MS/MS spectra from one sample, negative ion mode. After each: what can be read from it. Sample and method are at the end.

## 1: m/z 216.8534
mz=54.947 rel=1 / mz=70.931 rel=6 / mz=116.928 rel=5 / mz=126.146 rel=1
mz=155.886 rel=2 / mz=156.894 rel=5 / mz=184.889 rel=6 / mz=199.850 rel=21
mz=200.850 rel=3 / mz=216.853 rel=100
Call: Likely inorganic or metal-containing ion. Retention time: 4.6 min. Collision energy 21.5.

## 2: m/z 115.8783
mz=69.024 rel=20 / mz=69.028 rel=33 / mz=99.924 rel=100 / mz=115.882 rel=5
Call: Likely inorganic or metal-containing ion. This scan alone may not settle the call. The spectrum may be mixed. Retention time: 4.6 min. Collision energy 21.5.

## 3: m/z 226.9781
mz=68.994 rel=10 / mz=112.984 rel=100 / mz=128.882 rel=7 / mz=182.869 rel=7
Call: Likely inorganic or metal-containing ion. Retention time: 4.6 min. Collision energy 21.5.

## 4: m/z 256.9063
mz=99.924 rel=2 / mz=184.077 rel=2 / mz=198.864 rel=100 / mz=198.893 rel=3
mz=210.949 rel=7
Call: Likely inorganic or metal-containing ion. This scan alone may not settle the call. Retention time: 4.6 min. Collision energy 21.5.

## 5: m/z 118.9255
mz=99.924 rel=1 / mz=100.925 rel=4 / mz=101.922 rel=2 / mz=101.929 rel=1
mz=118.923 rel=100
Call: Likely inorganic or metal-containing ion. Retention time: 4.6 min. Collision energy 21.5.

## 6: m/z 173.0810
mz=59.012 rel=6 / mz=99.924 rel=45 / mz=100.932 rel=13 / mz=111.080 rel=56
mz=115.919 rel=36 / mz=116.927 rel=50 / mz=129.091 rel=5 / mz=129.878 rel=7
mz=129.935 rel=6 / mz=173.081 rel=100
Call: Likely inorganic or metal-containing ion. Retention time: 4.6 min. Collision energy 21.5.

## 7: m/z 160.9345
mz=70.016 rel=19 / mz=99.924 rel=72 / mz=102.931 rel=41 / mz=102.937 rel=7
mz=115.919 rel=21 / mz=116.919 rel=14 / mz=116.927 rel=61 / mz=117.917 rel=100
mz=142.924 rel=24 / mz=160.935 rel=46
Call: Likely inorganic or metal-containing ion. The spectrum may be mixed. Retention time: 4.6 min. Collision energy 21.5.

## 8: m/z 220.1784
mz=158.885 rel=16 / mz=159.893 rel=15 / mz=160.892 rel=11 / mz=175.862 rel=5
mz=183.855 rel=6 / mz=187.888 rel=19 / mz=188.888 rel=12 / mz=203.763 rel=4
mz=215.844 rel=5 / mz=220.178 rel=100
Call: Likely inorganic or metal-containing ion. The spectrum may be mixed. Retention time: 4.6 min. Collision energy 21.5.

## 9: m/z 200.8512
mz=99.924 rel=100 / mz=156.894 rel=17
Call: Likely inorganic or metal-containing ion. This scan alone may not settle the call. The spectrum may be mixed. Retention time: 4.6 min. Collision energy 21.5.

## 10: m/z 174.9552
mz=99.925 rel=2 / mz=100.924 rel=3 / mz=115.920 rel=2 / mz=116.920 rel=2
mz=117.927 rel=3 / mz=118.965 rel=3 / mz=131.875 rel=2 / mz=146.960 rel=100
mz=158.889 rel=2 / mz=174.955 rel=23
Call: Likely inorganic or metal-containing ion. Retention time: 4.6 min. Collision energy 21.5.

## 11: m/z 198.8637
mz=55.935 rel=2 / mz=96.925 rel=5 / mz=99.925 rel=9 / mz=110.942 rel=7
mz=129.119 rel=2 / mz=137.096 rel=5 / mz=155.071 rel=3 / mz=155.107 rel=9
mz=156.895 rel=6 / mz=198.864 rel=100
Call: Likely inorganic or metal-containing ion. The spectrum may be mixed. Retention time: 4.6 min. Collision energy 21.5.

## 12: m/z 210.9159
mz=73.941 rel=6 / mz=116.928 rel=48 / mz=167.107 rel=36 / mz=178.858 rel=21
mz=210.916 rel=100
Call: Likely inorganic or metal-containing ion. This scan alone may not settle the call. Retention time: 4.6 min. Collision energy 21.5.

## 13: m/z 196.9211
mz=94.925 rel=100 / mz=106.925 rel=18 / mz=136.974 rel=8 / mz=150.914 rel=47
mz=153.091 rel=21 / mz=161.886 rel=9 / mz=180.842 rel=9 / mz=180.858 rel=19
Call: Likely inorganic or metal-containing ion. Retention time: 4.6 min. Collision energy 21.5.

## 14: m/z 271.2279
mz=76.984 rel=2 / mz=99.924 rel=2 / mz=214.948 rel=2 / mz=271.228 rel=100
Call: Ion formula probably C16H31O3-. Retention time: 4.6 min. Collision energy 21.5.

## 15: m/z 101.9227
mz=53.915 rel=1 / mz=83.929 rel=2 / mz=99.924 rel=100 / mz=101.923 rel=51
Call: Likely inorganic or metal-containing ion. This scan alone may not settle the call. The spectrum may be mixed. Retention time: 4.6 min. Collision energy 21.5.

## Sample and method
Organism or sample type: Solanum lycopersicum
Acquired on: Thermo Q Exactive Plus Orbitrap
Extract: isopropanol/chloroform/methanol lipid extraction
Material: roots
Strain: Moneymaker
Treatment: hypoxia (48 h waterlogging)
Method: C30 reversed phase, negative mode
This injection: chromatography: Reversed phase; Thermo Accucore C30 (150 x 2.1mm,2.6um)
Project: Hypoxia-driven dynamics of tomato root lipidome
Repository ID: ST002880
